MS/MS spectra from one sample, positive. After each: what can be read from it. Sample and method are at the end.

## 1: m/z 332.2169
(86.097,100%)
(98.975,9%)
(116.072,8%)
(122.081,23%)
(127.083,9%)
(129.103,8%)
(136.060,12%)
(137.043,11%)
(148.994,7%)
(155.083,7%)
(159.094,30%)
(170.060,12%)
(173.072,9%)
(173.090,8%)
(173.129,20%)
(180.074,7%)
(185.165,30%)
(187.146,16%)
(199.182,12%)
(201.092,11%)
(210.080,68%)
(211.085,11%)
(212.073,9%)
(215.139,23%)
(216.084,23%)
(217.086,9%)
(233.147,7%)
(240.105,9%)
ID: Best ion formula, uncertain: C15H30N3O5+. Retention 0.8 min.
Possible structures for C15H29N3O5 [M+H]+ (probability): Marimastat, CNC(=O)C(NC(=O)C(CC(C)C)C(O)C(=O)NO)C(C)(C)C (0.16); Ile-Leu-Ser, CCC(C)C(N)C(=O)NC(CC(C)C)C(=O)NC(CO)C(=O)O (0.07); Leu-Leu-Ser, CC(C)CC(N)C(=O)NC(CC(C)C)C(=O)NC(CO)C(=O)O (0.07); Leu-Ser-Leu, CC(C)CC(N)C(=O)NC(CO)C(=O)NC(CC(C)C)C(=O)O (0.06); not listed (0.64)
Peak formulas, by exact mass: 86.097 C5H12N+; 122.081 C4H12NO3+; 129.103 C6H13N2O+; 136.060 C4H10NO4+; 137.043 C4H9O5+; 170.060 C11H8NO+; 173.090 C7H13N2O3+; 185.165 C10H21N2O+; 215.139 C10H19N2O3+; 216.084 C9H14NO5+; 233.147 C10H21N2O4+ (C5H9NO lost)

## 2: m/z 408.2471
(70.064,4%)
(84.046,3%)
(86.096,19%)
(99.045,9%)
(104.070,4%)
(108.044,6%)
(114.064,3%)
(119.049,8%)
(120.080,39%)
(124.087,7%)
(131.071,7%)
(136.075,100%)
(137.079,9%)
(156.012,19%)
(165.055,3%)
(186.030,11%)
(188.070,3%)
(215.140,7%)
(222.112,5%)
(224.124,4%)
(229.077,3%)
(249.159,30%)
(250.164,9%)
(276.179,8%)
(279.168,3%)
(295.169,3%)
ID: Tentatively Tyr-Leu-Ile, CCC(C)C(NC(=O)C(CC(C)C)NC(=O)C(N)Cc1ccc(O)cc1)C(=O)O or a related isomer (C21H33N3O5, [M+H]+). Likely class: Polypeptides. Retention 3.0 min.
Peak formulas, by exact mass: 86.096 C5H12N+; 99.045 C5H7O2+; 104.070 C4H10NO2+; 108.044 C6H6NO+; 119.049 C8H7O+; 120.080 C8H10N+; 124.087 C6H10N3+; 136.075 C8H10NO+; 222.112 C12H16NO3+; 249.159 C14H21N2O2+; 276.179 C13H26NO5+

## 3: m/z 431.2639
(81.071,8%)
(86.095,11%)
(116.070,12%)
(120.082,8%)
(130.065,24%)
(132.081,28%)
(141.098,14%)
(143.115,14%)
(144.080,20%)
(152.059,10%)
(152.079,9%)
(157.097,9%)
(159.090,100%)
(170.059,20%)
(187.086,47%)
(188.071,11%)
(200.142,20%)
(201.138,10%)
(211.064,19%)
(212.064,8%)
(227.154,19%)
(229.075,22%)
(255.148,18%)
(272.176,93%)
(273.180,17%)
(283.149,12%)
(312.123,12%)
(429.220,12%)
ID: Tentatively CCC(C)C(NC(=O)C(N)Cc1c[nH]c2ccccc12)C(=O)NC(CC(C)C)C(=O)O or a related isomer (C23H34N4O4, [M+H]+). Retention 3.6 min.
Possible structures for C23H34N4O4 [M+H]+ (probability): CCC(C)C(NC(=O)C(N)Cc1c[nH]c2ccccc12)C(=O)NC(CC(C)C)C(=O)O (0.12); CCC(C)C(NC(=O)C(CC(C)C)NC(=O)C(N)Cc1c[nH]c2ccccc12)C(=O)O (0.11); CCC(C)C(NC(=O)C(NC(=O)C(N)Cc1c[nH]c2ccccc12)C(C)CC)C(=O)O (0.09); CC(C)CC(NC(=O)C(CC(C)C)NC(=O)C(N)Cc1c[nH]c2ccccc12)C(=O)O (0.09); not listed (0.59)
Peak formulas, by exact mass: 81.071 C6H9+; 86.095 C5H12N+; 116.070 C5H10NO2+; 130.065 C9H8N+; 132.081 C9H10N+; 144.080 C10H10N+; 157.097 C7H13N2O2+; 159.090 C10H11N2+; 170.059 C11H8NO+; 187.086 C11H11N2O+; 188.071 C11H10NO2+; 200.142 C14H18N+; 201.138 C13H17N2+; 212.064 C8H10N3O4+; 227.154 C15H19N2+; 229.075 C16H9N2+; 255.148 C16H19N2O+; 272.176 C16H22N3O+

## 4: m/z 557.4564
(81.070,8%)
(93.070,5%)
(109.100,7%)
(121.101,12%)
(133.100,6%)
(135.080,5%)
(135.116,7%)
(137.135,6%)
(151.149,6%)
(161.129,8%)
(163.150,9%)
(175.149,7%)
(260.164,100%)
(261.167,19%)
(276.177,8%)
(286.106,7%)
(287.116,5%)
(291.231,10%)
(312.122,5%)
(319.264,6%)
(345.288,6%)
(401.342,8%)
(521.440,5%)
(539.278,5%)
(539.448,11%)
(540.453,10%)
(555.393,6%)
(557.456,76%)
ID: Best ion formula, uncertain: C36H61O4+. A better scan would help confirm this. Much of the strong signal is not assigned to this ion. Retention 6.8 min.

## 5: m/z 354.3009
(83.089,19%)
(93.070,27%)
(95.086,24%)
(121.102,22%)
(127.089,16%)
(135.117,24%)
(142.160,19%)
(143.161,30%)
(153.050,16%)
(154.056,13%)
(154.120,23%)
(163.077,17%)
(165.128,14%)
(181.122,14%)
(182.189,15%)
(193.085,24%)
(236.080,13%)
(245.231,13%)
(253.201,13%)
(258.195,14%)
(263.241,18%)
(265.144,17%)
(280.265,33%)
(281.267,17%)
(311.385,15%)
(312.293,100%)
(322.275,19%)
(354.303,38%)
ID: Neutral losses: CH4O to 322.275. Low-mass fragments fit 135.117 C10H15+, 95.086 C7H11+, 93.070 C7H9+. No confident formula. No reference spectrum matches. Retention 8.9 min.

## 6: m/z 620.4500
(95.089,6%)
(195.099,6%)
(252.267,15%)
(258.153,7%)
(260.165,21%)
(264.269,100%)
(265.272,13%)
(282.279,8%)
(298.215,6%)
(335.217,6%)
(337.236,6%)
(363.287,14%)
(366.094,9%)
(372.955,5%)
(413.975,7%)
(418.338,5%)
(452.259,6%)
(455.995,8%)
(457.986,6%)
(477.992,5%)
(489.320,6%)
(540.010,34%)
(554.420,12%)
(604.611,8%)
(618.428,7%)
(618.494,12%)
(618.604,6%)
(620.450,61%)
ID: Best ion formula, uncertain: C36H62NO7+. Retention 9.5 min.
Peak formulas, by exact mass: 252.267 C17H34N+; 260.165 C16H22NO2+; 264.269 C18H34N+; 282.279 C18H36NO+; 298.215 C20H28NO+; 337.236 C20H33O4+; 363.287 C23H39O3+; 452.259 C24H38NO7+; 489.320 C29H45O6+; 554.420 C35H56NO4+ (CH6O3 lost); 620.450 precursor

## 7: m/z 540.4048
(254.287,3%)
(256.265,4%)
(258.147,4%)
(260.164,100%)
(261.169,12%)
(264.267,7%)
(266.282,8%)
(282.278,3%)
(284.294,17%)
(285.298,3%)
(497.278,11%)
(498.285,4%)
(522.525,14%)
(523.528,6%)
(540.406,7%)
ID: Formula candidates: C27H58NO9+ 0.26. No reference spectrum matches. Retention 9.6 min.

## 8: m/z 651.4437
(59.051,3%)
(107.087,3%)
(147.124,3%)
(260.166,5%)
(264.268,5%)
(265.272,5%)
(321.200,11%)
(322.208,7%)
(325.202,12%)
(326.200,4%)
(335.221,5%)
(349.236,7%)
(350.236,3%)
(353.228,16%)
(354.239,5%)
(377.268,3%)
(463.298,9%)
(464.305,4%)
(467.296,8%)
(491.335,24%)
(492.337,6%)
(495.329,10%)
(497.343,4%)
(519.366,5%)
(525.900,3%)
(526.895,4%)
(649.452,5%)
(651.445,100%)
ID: Low-mass fragments fit 147.124 C5H15N4O+. No confident formula. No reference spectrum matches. Retention 10.2 min.

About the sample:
Sample origin: Pseudomonas aeruginosa
Instrument: impact
Preparation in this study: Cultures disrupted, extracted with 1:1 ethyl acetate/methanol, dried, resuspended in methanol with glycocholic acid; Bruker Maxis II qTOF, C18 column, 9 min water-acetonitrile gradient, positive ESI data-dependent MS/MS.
Strain: PAO1
Time: 72 h
Porcine gastric mucin % w/v: 0.5
Setting: static 24-well plate, 37 C
Medium: Soothill artificial sputum medium
Study: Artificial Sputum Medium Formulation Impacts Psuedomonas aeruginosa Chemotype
Keywords: artificial sputum medium, ASM, Biofilm
